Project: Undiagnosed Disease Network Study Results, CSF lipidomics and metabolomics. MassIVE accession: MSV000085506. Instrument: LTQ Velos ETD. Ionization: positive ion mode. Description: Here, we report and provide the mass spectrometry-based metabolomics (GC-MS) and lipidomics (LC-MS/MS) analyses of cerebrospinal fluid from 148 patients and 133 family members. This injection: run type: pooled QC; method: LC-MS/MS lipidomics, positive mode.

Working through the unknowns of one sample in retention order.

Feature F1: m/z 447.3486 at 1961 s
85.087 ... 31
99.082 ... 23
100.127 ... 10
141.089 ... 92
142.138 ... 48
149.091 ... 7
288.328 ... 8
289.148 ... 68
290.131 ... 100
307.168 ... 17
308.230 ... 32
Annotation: Tentative composition C28H47O4+. Much of the strong signal is not assigned to this ion.

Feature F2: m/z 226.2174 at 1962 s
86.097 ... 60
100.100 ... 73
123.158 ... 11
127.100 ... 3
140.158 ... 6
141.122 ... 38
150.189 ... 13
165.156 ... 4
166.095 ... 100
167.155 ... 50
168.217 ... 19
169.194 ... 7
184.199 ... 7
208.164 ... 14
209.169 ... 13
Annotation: Tentative composition C14H28NO+. A better scan would help confirm this.

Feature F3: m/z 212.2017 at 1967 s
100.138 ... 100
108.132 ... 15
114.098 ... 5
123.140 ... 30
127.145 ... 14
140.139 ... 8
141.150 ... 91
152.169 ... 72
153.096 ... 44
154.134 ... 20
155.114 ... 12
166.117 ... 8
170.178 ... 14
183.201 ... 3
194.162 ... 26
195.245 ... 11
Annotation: Tentative composition C13H26NO+.

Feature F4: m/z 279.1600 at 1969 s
149.024 ... 100 <C8H5O3+ (loss of C8H18O)>
279.157 ... 6 <precursor>
Annotation: Likely formula C16H22O4 ([M+H]+, ion C16H23O4+). Likely class: Benzene and substituted derivatives.
Ranked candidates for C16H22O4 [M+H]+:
- 0.30 Dibutyl phthalate, CCCCOC(=O)c1ccccc1C(=O)OCCCC
- 0.05 Diisobutyl phthalate, CC(C)COC(=O)c1ccccc1C(=O)OCC(C)C
- 0.05 Octyl hydrogen phthalate, CCCCCCCCOC(=O)c1ccccc1C(=O)O
- 0.60 not listed

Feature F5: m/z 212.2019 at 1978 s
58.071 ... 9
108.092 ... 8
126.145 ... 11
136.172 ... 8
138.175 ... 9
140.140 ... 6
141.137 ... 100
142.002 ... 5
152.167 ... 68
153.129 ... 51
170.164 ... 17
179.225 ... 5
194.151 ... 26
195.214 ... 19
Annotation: Tentative composition C13H26NO+. A better scan would help confirm this.

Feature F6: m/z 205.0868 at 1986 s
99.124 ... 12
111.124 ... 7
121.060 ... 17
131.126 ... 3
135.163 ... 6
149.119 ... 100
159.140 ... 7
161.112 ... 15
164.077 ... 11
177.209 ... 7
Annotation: The ion is C12H13O3+. A better scan would help confirm this.

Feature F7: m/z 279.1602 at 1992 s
149.024 ... 100 <C8H5O3+ (loss of C8H18O)>
279.158 ... 6 <precursor>
Annotation: Likely formula C16H22O4 ([M+H]+, ion C16H23O4+). Likely class: Benzene and substituted derivatives.
Ranked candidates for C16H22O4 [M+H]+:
- 0.35 Dibutyl phthalate, CCCCOC(=O)c1ccccc1C(=O)OCCCC
- 0.06 Diisobutyl phthalate, CC(C)COC(=O)c1ccccc1C(=O)OCC(C)C
- 0.06 Octyl hydrogen phthalate, CCCCCCCCOC(=O)c1ccccc1C(=O)O
- 0.53 not listed

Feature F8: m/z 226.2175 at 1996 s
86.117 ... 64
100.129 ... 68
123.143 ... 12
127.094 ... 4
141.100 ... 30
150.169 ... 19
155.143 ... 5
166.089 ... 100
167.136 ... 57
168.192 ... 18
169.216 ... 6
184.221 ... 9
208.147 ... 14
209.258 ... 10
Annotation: Tentative composition C14H28NO+. A better scan would help confirm this.
